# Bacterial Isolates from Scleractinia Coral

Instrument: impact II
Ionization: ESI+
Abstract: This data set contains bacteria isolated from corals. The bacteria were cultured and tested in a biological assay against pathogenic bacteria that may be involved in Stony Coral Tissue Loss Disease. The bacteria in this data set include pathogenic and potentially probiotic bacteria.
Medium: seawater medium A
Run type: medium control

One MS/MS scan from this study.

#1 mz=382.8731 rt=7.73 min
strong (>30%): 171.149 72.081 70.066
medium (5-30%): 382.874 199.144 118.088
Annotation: Small ions: 72.081 C4H10N+, 70.066 C4H8N+. Often a marker: 70.066 (proline immonium); isomers are possible. Formula: undetermined. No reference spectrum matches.
